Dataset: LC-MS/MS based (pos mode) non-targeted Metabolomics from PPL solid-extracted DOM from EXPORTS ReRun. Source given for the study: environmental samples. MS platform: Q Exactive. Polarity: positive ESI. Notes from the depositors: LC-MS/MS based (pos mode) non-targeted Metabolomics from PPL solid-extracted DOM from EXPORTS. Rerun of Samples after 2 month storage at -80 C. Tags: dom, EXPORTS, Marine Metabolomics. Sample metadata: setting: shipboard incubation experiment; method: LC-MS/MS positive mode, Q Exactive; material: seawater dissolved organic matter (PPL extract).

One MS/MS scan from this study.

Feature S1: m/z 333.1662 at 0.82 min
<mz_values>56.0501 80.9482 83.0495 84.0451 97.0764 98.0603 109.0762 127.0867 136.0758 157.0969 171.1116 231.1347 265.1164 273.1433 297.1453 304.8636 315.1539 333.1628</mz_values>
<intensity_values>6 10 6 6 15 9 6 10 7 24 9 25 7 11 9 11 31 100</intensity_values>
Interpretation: Losses from the precursor: 2 H2O to 297.1453. Low-mass fragments fit 136.0758 C8H10NO+, 127.0867 C6H11N2O+, 109.0762 C6H9N2+, 98.0603 C5H8NO+, 97.0764 C5H9N2+, 83.0495 C5H7O+. Commonly read as 136.0758 (tyrosine immonium), though other structures fit.
